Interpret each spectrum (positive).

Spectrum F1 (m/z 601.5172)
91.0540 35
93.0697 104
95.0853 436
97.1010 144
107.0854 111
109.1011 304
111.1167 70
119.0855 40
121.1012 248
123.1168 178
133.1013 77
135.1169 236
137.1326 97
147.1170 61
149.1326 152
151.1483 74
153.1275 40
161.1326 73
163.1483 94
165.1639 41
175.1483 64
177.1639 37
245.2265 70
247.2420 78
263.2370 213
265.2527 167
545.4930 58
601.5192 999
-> Tentative composition C39H69O4+. Confidence 0.85. RT = 1665 s.
Annotated peaks: 601.5192: C39H69O4+ precursor; 545.4930: C36H65O3+ (C3H4O lost); 265.2527: C18H33O+; 263.2370: C18H31O+; 247.2420: C18H31+; 245.2265: C18H29+; 177.1639: C13H21+; 175.1483: C13H19+; 165.1639: C12H21+; 163.1483: C12H19+; 161.1326: C12H17+; 153.1275: C10H17O+; 151.1483: C11H19+; 149.1326: C11H17+; 147.1170: C11H15+; 137.1326: C10H17+; 135.1169: C10H15+; 133.1013: C10H13+; 123.1168: C9H15+; 121.1012: C9H13+; 119.0855: C9H11+; 111.1167: C8H15+; 109.1011: C8H13+; 107.0854: C8H11+; 97.1010: C7H13+; 95.0853: C7H11+; 93.0697: C7H9+; 91.0540: C7H7+

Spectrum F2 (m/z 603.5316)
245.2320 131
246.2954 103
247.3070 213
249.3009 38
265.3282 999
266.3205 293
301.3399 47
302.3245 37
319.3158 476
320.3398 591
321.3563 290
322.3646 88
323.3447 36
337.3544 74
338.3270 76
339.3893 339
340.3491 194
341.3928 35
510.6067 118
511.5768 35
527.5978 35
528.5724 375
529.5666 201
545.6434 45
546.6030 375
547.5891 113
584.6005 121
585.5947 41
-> Tentative composition C39H71O4+. This scan alone may not settle the call. RT = 1666 s

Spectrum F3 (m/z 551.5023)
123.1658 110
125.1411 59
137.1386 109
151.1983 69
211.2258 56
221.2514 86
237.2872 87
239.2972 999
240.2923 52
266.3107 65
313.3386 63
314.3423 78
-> The ion is C35H67O4+. This scan alone may not settle the call. RT = 1668 s

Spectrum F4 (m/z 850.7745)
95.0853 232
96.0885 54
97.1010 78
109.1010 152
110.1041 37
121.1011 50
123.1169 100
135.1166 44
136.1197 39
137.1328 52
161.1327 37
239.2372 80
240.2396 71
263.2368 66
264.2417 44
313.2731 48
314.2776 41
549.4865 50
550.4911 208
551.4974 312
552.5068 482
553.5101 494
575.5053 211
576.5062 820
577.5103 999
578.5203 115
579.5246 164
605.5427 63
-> The ion is C53H102NO6+. The selected precursor is its M+2 isotope peak. RT = 1669 s

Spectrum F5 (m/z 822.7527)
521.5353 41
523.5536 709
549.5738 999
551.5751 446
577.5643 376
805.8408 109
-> The ion is C51H100NO6+. This scan alone may not settle the call. RT = 1670 s

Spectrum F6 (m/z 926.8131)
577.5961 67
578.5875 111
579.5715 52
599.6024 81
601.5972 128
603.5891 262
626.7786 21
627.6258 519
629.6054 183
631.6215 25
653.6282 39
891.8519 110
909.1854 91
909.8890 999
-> Tentative composition C59H108NO6+. This scan alone may not settle the call. RT = 1672 s

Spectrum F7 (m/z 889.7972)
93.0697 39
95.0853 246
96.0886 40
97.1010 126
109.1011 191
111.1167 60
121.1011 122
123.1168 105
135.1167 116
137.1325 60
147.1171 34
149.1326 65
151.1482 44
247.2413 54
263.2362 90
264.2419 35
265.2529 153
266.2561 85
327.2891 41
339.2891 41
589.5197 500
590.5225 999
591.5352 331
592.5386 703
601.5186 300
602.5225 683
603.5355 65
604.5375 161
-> Tentative composition C55H105N2O6+. Another ion of the same compound would help confirm this. Confidence 0.57. RT = 1674 s.
Annotated peaks: 603.5355: C39H71O4+; 601.5186: C39H69O4+; 591.5352: C38H71O4+; 589.5197: C38H69O4+; 339.2891: C21H39O3+; 327.2891: C20H39O3+; 265.2529: C18H33O+; 263.2362: C18H31O+; 247.2413: C18H31+; 151.1482: C11H19+; 149.1326: C11H17+; 137.1325: C10H17+; 135.1167: C10H15+; 123.1168: C9H15+; 121.1011: C9H13+; 111.1167: C8H15+; 109.1011: C8H13+; 97.1010: C7H13+; 95.0853: C7H11+

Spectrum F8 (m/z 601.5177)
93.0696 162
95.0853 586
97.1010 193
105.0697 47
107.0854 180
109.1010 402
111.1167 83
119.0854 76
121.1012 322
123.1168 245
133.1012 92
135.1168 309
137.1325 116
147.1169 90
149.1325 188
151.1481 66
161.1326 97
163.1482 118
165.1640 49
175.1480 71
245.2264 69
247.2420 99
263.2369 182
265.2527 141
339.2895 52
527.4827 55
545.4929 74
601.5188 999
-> Tentative composition C39H69O4+. Confidence 0.85. RT = 1675 s.
Annotated peaks: 601.5188: C39H69O4+ precursor; 545.4929: C36H65O3+ (C3H4O lost); 527.4827: C36H63O2+ (C3H6O2 lost); 339.2895: C21H39O3+; 265.2527: C18H33O+; 263.2369: C18H31O+; 247.2420: C18H31+; 245.2264: C18H29+; 175.1480: C13H19+; 165.1640: C12H21+; 163.1482: C12H19+; 161.1326: C12H17+; 151.1481: C11H19+; 149.1325: C11H17+; 147.1169: C11H15+; 137.1325: C10H17+; 135.1168: C10H15+; 133.1012: C10H13+; 123.1168: C9H15+; 121.1012: C9H13+; 119.0854: C9H11+; 111.1167: C8H15+; 109.1010: C8H13+; 107.0854: C8H11+; 105.0697: C8H9+; 97.1010: C7H13+; 95.0853: C7H11+; 93.0696: C7H9+

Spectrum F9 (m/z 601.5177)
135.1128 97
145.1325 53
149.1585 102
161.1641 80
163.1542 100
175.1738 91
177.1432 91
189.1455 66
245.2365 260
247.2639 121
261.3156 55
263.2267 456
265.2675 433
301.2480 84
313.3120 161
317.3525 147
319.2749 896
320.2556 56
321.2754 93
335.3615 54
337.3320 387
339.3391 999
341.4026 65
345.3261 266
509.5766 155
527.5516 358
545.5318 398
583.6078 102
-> Tentative composition C39H69O4+. RT = 1676 s

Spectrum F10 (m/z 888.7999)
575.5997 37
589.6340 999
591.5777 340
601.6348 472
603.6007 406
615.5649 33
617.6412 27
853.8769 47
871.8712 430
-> The ion is C56H106NO6+. This scan alone may not settle the call. RT = 1676 s

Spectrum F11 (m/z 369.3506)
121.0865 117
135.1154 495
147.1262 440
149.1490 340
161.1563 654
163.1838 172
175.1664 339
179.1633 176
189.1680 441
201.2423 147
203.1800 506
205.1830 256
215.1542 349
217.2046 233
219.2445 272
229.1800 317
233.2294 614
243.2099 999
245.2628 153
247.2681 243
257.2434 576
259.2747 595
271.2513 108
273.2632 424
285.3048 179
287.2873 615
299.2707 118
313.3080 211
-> Tentative composition C27H45+. Much of the strong signal is not assigned to this ion. RT = 1678 s

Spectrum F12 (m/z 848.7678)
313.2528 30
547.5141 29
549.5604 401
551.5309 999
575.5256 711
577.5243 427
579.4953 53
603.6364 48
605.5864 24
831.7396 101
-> Tentative composition C53H102NO6+. RT = 1680 s

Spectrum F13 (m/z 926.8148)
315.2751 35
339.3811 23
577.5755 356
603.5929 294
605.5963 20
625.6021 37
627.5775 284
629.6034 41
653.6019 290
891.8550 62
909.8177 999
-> Tentative composition C59H108NO6+. Confidence 0.83. RT = 1682 s.
Annotated peaks: 909.8177: C59H107NO5+•

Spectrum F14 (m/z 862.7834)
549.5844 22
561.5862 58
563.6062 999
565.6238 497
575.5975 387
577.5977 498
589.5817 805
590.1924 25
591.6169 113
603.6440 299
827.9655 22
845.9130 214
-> Tentative composition C54H104NO6+. RT = 1684 s

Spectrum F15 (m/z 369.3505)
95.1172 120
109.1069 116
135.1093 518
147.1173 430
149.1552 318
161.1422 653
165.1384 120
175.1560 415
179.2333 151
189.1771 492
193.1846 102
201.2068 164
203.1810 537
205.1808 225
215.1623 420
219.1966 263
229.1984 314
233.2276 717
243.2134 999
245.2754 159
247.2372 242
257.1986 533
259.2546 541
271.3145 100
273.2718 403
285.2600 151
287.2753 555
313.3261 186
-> Tentative composition C27H45+. This scan alone may not settle the call. Much of the strong signal is not assigned to this ion. RT = 1686 s

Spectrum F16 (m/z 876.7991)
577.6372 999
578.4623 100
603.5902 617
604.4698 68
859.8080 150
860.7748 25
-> The ion is C55H106NO6+. This scan alone may not settle the call. RT = 1688 s

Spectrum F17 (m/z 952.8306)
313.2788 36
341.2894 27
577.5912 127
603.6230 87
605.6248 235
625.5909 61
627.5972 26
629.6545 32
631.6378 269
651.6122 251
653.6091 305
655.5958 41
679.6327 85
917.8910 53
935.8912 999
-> Tentative composition C61H110NO6+. RT = 1688 s

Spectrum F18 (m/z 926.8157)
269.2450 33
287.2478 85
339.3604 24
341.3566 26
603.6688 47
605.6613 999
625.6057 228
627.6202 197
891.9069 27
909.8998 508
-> Tentative composition C59H108NO6+. RT = 1690 s.
Annotated peaks: 605.6613: C42H85O+

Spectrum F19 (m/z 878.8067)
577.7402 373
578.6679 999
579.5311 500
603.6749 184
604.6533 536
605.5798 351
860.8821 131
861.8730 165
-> Tentative composition C55H106NO6+. The selected precursor is its M+2 isotope peak. RT = 1690 s

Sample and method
MS platform: LTQ Velos ETD
Study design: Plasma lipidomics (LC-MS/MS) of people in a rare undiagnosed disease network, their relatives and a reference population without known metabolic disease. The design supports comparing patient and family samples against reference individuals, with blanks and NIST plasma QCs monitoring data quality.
Run type: pooled QC
Method: LC-MS/MS lipidomics positive mode
Dataset: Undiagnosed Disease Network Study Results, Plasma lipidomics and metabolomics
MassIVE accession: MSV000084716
